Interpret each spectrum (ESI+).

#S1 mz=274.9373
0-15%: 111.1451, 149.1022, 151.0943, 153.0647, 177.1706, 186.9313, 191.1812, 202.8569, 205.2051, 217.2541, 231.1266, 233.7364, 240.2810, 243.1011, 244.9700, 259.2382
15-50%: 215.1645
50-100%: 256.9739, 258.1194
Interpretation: Likely inorganic or metal-containing ion. This scan alone may not settle the call. Retention time: 0.2 min.

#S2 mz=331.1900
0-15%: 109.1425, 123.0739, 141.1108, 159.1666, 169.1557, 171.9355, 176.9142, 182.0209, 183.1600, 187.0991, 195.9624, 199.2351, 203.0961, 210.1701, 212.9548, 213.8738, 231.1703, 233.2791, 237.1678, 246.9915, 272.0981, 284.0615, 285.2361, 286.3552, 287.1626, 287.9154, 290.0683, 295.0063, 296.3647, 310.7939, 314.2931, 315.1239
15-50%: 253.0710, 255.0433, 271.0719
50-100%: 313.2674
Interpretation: Ion formula probably C20H27O4+. Much of the strong signal is not assigned to this ion. Retention time: 0.7 min.

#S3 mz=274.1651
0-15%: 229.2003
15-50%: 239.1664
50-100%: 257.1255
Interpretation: Ranked ion formulas (unconfirmed): C13H24NO5+, score 0.15. Retention time: 1.3 min.

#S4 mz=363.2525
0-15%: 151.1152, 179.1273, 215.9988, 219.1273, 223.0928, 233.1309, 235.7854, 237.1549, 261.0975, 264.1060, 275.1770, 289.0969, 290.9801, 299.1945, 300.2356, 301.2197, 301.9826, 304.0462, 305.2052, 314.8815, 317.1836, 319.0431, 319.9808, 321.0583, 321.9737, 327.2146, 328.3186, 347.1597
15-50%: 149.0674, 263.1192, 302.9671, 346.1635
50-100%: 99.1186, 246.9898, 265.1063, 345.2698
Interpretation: Ion formula probably C22H35O4+. Much of the strong signal is not assigned to this ion. Retention time: 1.7 min.

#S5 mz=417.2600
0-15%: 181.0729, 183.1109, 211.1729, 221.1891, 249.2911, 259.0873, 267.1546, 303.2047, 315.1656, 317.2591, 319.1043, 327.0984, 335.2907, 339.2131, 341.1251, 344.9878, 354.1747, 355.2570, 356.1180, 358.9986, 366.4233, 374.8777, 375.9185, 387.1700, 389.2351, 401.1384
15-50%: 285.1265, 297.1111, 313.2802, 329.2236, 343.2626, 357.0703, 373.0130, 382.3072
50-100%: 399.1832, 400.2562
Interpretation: Ion formula probably C23H38NaO5+. Much of the strong signal is not assigned to this ion. Retention time: 1.7 min.

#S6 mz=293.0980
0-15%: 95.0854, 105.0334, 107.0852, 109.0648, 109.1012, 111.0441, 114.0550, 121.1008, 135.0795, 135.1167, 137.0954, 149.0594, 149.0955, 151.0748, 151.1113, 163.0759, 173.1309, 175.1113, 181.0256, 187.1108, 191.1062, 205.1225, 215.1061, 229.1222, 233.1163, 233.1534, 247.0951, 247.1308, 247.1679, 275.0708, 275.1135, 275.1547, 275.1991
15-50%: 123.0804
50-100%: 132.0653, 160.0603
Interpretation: Low-mass fragments fit 135.1167 C10H15+, 132.0653 C5H10NO3+, 123.0804 C8H11O+, 121.1008 C9H13+, 109.1012 C8H13+, 107.0852 C8H11+, 95.0854 C7H11+. Retention time: 2.7 min.

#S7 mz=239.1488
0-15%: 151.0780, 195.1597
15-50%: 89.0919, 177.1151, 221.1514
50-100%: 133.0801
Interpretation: Ion formula C10H23O6+; adduct and structure open. This scan alone may not settle the call. Much of the strong signal is not assigned to this ion. Retention time: 2.9 min.

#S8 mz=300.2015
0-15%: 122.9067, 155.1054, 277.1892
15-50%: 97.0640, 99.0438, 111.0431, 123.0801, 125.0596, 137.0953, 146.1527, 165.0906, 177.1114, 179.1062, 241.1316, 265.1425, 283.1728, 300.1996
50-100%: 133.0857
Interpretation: Unassigned. Retention time: 3.0 min.

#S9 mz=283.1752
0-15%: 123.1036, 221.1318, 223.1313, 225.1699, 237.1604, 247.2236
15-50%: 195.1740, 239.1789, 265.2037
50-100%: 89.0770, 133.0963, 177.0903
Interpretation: Ion formula C12H27O7+; adduct and structure open. This scan alone may not settle the call. Much of the strong signal is not assigned to this ion. Retention time: 3.0 min.

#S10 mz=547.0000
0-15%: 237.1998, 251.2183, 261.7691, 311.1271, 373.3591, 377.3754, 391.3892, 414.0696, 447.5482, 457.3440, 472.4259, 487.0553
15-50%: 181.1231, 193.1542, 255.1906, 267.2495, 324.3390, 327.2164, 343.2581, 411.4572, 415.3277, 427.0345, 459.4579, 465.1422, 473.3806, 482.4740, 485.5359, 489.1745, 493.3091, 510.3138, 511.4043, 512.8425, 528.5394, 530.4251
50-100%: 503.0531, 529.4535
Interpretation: Likely inorganic or metal-containing ion. This scan alone may not settle the call. Retention time: 3.3 min.

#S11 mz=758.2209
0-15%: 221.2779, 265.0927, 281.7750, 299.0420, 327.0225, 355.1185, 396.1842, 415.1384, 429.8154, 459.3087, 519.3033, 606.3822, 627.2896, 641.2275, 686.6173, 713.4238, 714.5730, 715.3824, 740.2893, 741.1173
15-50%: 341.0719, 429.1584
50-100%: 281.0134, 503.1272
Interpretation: Likely siloxane background ion. This scan alone may not settle the call. Retention time: 3.7 min.

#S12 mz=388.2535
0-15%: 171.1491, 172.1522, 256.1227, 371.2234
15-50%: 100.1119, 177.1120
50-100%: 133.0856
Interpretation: Ion formula probably C16H38NO9+. This scan alone may not settle the call. Retention time: 3.8 min.
Assigned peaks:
  133.0856 C6H13O3+
  177.1120 C8H17O4+

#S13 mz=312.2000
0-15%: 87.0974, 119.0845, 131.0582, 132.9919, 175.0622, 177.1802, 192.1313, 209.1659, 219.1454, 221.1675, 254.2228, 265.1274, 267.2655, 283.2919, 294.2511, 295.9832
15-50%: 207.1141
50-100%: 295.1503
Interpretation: Ion formula C13H30NO7+; adduct and structure open. This scan alone may not settle the call. Much of the strong signal is not assigned to this ion. Retention time: 4.2 min.

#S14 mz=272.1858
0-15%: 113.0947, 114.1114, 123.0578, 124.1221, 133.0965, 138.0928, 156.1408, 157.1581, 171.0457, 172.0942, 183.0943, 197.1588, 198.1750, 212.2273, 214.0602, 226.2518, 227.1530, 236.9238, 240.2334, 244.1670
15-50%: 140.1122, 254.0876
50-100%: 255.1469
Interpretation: Ion formula probably C14H26NO4+. This scan alone may not settle the call. Retention time: 4.3 min.

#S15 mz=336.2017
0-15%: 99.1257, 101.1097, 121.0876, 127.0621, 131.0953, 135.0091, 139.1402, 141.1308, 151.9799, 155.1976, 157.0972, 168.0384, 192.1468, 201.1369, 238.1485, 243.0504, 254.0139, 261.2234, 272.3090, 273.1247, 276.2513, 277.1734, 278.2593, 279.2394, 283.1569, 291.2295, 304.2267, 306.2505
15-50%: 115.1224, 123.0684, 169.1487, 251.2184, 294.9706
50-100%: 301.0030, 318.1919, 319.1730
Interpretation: Neutral losses: H2O to 318.1919. Low-mass fragments fit 157.0972 C7H13N2O2+, 115.1224 C6H15N2+. Retention time: 4.4 min.

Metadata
Source: Homo sapiens
Instrument: LTQ Orbitrap Velos
Treatment: mock infection
Time: 48 h
Material: primary human airway epithelial cells
Extract: MPLEx chloroform/methanol, lipid phase
Method: lipidomics, positive mode, LC-MS/MS, LTQ Orbitrap Velos
Project: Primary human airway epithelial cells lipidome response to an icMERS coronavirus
